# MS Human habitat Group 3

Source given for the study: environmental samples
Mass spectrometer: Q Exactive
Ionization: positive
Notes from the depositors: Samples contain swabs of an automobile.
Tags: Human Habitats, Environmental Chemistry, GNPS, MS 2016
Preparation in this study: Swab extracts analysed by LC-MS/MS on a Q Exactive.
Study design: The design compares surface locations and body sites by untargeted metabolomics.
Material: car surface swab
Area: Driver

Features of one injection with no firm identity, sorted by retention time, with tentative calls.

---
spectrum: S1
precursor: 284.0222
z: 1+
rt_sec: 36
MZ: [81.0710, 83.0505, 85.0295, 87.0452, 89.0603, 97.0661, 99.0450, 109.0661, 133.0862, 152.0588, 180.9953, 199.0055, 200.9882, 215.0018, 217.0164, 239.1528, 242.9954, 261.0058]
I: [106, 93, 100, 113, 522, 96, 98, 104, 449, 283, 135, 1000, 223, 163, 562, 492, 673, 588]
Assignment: Unknown.

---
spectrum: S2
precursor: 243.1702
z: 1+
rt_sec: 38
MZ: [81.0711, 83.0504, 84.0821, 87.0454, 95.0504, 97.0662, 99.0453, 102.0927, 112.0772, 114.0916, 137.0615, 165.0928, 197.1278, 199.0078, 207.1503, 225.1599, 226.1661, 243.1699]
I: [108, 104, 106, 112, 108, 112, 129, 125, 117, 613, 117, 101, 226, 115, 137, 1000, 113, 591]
assignment: [null, null, null, null, null, null, null, null, null, "C6H12NO+", null, null, "C10H17N2O2+", null, "C12H19N2O+", "C12H21N2O2+", null, "C12H23N2O3+ (precursor)"]
Assignment: Best ion formula, uncertain: C12H23N2O3+. Another ion of the same compound would help confirm this.

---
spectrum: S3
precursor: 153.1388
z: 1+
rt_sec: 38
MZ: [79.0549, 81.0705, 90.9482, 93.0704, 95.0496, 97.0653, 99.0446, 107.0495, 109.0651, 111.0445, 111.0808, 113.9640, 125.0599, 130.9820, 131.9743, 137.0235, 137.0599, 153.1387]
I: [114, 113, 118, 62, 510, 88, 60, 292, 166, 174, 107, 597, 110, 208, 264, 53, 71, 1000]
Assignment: Best ion formula, uncertain: C9H17N2+. Another ion of the same compound would help confirm this. Some main peaks are unassigned, so the spectrum may be mixed.

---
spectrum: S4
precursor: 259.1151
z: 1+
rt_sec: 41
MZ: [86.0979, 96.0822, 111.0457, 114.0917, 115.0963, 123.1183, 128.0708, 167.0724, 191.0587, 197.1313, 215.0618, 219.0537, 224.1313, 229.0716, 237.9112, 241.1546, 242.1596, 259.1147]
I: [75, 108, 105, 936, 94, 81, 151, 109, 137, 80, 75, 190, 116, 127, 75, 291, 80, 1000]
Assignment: Best ion formula, uncertain: C10H20NaO6+. Another ion of the same compound would help confirm this. Some main peaks are unassigned, so the spectrum may be mixed.

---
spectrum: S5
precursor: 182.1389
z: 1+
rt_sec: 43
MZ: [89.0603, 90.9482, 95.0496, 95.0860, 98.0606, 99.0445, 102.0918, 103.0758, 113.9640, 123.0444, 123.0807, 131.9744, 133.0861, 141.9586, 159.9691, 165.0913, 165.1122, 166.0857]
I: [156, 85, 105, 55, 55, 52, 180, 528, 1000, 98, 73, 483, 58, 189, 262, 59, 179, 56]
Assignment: Ion formula C7H20NO4+; adduct and structure open. Some main peaks are unassigned, so the spectrum may be mixed.

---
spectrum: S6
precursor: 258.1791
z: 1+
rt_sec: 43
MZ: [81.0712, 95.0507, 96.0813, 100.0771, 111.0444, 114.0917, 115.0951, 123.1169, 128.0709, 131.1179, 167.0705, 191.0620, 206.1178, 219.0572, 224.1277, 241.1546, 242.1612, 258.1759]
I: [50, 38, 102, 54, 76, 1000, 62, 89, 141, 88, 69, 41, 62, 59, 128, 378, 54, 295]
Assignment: Small ions: 131.1179 C6H15N2O+.

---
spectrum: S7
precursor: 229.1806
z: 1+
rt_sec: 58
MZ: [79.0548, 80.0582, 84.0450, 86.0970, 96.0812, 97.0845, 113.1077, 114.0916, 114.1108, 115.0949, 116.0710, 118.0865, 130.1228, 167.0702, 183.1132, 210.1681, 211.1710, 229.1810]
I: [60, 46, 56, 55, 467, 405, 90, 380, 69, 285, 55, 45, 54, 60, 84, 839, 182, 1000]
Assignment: Unassigned.

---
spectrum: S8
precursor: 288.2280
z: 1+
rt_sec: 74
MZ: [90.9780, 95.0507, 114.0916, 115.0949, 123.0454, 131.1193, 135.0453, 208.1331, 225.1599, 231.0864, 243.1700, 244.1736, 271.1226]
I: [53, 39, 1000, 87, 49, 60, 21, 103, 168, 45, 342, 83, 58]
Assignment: Losses from the precursor: C2H7N to 243.1700. Small ions: 114.0916 C6H12NO+. Tentative formulas, best first: C14H30N3O3+, score 0.20.

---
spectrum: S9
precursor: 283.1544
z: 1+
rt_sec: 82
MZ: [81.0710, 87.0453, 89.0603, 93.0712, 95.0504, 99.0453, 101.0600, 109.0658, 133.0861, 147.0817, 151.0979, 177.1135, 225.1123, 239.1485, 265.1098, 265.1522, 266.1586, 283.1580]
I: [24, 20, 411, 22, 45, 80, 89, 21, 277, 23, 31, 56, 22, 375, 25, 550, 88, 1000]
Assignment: Small ions: 101.0600 C5H9O2+, 89.0603 C4H9O2+. Possible markers: 89.0603 (polyethylene glycol unit).

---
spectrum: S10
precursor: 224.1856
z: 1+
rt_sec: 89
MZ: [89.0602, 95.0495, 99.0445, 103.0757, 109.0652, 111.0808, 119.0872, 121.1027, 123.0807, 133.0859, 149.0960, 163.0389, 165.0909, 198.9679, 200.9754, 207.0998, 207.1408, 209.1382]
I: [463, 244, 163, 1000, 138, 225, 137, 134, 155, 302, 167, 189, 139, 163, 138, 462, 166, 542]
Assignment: Best ion formula, uncertain: C10H26NO4+. This spectrum alone may not be enough to confirm it.

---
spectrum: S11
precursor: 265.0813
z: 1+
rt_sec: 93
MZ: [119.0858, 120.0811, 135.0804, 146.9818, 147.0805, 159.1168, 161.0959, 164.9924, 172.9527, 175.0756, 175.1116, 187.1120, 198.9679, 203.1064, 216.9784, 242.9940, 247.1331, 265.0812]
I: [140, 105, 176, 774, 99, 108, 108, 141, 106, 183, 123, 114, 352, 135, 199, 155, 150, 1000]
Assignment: Small ions: 120.0811 C8H10N+.

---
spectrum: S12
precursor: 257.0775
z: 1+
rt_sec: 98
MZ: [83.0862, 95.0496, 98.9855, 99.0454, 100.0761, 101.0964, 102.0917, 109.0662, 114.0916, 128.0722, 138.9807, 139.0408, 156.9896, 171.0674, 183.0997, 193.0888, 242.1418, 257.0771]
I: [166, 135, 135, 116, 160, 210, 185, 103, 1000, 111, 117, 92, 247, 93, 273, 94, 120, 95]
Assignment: Small ions: 114.0916 C6H12NO+, 101.0964 C6H13O+, 100.0761 C5H10NO+, 95.0496 C6H7O+, 83.0862 C6H11+. Tentative formulas, best first: C11H17N2OS2+, score 0.11; C10H13N2O6+, score 0.08.

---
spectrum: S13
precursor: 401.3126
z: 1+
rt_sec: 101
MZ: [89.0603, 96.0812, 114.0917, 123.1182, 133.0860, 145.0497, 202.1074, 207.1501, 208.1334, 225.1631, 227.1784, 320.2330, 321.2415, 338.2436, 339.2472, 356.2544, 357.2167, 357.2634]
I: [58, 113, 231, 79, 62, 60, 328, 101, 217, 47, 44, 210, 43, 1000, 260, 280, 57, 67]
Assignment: Losses from the precursor: C2H7N to 356.2544. Small ions: 114.0917 C6H12NO+, 96.0812 C6H10N+, 89.0603 C4H9O2+. Tentative formulas, best first: C20H41N4O4+, score 0.29.

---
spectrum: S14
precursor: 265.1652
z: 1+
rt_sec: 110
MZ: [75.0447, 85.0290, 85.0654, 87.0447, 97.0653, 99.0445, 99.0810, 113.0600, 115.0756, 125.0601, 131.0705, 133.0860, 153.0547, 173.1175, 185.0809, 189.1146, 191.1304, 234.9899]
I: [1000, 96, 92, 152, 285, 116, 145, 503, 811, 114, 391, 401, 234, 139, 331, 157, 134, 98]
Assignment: Tentative formulas, best first: C12H25O6+, score 0.60. The first would be C12H24O6 as [M+H]+. Under C12H25O6+: fragments: 185.0809 C9H13O4+, 173.1175 C9H17O3+, 131.0705 C6H11O3+, 125.0601 C7H9O2+, 115.0756 C6H11O2+, 113.0600 C6H9O2+, 99.0810 C6H11O+, 99.0445 C5H7O2+, 97.0653 C6H9O+, 87.0447 C4H7O2+, 85.0654 C5H9O+, 85.0290 C4H5O2+, 75.0447 C3H7O2+.

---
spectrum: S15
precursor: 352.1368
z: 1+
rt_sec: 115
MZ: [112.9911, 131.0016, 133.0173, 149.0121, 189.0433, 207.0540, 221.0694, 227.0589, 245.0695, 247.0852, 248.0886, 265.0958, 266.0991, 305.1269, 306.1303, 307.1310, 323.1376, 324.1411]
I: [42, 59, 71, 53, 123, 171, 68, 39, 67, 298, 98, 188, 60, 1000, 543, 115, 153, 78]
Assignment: Reads as iron adduct ion (FeC12H30N3O3S+).

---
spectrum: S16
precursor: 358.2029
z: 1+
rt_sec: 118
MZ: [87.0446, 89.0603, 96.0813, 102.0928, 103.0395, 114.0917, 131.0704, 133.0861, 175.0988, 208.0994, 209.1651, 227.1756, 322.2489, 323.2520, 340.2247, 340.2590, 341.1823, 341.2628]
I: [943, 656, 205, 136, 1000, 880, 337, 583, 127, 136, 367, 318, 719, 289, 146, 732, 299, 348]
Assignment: Small ions: 131.0704 C6H11O3+, 114.0917 C6H12NO+, 103.0395 C4H7O3+, 96.0813 C6H10N+, 89.0603 C4H9O2+, 87.0446 C4H7O2+. Possible markers: 89.0603 (polyethylene glycol unit).

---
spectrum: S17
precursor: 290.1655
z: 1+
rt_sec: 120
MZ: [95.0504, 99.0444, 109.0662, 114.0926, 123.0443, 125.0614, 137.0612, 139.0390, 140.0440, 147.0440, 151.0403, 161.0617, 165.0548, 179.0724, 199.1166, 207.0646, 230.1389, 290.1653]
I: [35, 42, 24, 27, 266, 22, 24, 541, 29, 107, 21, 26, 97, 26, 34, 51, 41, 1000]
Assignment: Unknown.

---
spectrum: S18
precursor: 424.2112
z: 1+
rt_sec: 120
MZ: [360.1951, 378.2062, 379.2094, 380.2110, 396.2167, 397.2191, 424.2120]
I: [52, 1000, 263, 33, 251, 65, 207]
assignment: ["C24H26NO2+", "C24H28NO3+", null, null, "C24H30NO4+", null, "C25H30NO5+ (precursor)"]
Assignment: Best ion formula, uncertain: C25H30NO5+.

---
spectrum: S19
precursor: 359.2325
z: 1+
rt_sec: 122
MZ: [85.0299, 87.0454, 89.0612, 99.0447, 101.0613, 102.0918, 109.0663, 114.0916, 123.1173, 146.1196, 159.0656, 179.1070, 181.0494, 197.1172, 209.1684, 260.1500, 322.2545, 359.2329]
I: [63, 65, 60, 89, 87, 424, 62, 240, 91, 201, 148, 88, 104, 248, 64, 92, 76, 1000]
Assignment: Best ion formula, uncertain: C21H31N2O3+.

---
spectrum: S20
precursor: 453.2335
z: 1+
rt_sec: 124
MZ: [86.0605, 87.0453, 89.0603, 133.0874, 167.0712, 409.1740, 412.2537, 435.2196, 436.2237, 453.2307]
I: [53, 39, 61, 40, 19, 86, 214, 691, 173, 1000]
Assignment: Small ions: 89.0603 C4H9O2+, 86.0605 C4H8NO+.

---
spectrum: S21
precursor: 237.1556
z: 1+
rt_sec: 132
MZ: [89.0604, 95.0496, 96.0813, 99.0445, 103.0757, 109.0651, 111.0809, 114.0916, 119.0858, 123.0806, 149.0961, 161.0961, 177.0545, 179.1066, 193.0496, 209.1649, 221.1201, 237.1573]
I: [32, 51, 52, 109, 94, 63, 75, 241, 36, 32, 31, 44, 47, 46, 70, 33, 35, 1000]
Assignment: Tentative formulas, best first: C8H21N4O4+, score 0.19.

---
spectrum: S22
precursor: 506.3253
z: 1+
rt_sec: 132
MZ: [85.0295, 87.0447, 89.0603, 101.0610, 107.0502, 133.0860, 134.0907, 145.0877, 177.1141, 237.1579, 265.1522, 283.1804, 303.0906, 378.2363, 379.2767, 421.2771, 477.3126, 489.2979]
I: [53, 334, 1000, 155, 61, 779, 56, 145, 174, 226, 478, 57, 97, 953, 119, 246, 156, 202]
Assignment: Losses from the precursor: NH3 to 489.2979. Small ions: 89.0603 C4H9O2+, 87.0447 C4H7O2+. Possible markers: 89.0603 (polyethylene glycol unit).

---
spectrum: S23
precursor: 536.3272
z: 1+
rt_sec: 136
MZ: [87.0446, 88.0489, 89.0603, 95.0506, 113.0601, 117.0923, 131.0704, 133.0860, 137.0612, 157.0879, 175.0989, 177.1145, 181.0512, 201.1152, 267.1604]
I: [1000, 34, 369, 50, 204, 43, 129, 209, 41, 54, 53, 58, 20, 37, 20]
assignment: ["C4H7O2+", null, "C4H9O2+", null, "C6H9O2+", null, "C6H11O3+", null, null, null, null, null, null, null, null]
Assignment: Ion C22H50NO13+, likely [M+NH4]+ of C22H46O13; structure open.

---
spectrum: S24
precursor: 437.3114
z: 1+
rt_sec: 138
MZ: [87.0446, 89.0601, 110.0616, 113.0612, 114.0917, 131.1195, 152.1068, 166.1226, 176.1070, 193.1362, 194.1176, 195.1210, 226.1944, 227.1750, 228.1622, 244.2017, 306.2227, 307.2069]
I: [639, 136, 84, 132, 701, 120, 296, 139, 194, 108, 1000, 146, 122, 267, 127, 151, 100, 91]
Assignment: Small ions: 114.0917 C6H12NO+, 89.0601 C4H9O2+, 87.0446 C4H7O2+. Tentative formulas, best first: C23H41N4O4+, score 0.12.

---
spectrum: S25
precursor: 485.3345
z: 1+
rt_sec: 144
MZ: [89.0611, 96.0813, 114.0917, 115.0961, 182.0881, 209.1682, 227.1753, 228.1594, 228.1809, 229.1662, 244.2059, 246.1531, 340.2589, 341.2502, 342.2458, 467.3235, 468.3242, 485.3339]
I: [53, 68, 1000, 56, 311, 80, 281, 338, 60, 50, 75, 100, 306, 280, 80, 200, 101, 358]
assignment: [null, "C6H10N+", "C6H12NO+", null, null, null, "C12H23N2O2+", "C12H22NO3+", null, "C10H21N4O2+", "C17H26N+", null, "C18H34N3O3+", null, null, "C24H43N4O5+", null, "C24H45N4O6+ (precursor)"]
Assignment: Ion C24H45N4O6+, likely [M+H]+ of C24H44N4O6; structure open.
